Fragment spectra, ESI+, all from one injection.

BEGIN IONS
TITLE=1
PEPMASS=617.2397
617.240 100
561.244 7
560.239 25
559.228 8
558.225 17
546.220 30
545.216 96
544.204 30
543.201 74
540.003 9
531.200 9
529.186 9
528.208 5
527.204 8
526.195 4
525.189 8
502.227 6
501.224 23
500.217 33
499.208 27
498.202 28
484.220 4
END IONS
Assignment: Formula candidates: C35H37O10+ (score 0.17, explains 94%). RT = 423 s

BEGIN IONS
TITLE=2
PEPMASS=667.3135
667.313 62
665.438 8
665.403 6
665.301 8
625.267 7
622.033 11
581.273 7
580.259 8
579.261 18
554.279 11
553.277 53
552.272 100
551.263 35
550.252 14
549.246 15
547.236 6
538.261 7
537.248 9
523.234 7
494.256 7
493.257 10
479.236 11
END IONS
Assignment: Ion C38H43N4O7+, likely [M+H]+ of C38H42N4O7; structure open. RT = 446 s.
Peaks: 667.313 = precursor | 625.267 = C35H37N4O7+ (loss of C3H6) | 581.273 = C34H37N4O5+ (loss of C4H6O2) | 579.261 = C34H35N4O5+ (loss of C4H8O2) | 553.277 = C33H37N4O4+ | 551.263 = C33H35N4O4+ | 549.246 = C33H33N4O4+ | 547.236 = C33H31N4O4+ | 538.261 = C34H36NO5+

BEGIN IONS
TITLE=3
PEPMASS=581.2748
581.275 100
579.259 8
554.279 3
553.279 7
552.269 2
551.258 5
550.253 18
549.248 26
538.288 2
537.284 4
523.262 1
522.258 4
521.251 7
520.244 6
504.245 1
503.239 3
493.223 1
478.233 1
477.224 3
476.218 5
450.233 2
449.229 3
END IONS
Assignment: Ion C34H37N4O5+, likely [M+H]+ of C34H36N4O5; structure open. Likely class: Tetrapyrroles and derivatives. RT = 433 s.
Peaks: 581.275 = precursor | 553.279 = C33H37N4O4+ (loss of CO) | 549.248 = C33H33N4O4+ (loss of CH4O) | 537.284 = C33H37N4O3+ (loss of CO2) | 521.251 = C32H33N4O3+ (loss of C2H4O2) | 503.239 = C32H31N4O2+ (loss of C2H6O3) | 477.224 = C30H29N4O2+

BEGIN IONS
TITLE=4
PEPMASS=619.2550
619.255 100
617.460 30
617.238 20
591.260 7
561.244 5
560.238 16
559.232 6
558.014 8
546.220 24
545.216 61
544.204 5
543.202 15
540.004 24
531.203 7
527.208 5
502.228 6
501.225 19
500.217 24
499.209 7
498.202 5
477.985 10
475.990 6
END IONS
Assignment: Precursor loses CO to 591.260, C2H4O2 to 559.232. RT = 425 s

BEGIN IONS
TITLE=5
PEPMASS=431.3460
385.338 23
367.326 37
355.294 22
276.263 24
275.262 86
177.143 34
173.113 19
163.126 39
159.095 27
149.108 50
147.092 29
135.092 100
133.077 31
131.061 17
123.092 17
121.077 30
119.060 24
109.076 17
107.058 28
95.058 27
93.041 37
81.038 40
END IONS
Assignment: Precursor loses CH2O2 to 385.338, CH2O2 + H2O to 367.326. RT = 413 s

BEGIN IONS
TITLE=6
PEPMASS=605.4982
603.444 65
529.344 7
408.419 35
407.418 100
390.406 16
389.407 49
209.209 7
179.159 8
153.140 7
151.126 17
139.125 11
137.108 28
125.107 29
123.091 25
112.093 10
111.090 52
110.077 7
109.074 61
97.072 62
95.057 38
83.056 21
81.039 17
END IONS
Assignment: No annotation. RT = 417 s

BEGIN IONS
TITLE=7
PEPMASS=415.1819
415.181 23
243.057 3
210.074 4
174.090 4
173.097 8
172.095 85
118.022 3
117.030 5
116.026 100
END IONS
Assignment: Formula candidates: C21H27N4O3S+ (score 0.18, explains 92%). RT = 444 s

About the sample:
Source: Cyanobacteria
MS platform: maXis
Sample: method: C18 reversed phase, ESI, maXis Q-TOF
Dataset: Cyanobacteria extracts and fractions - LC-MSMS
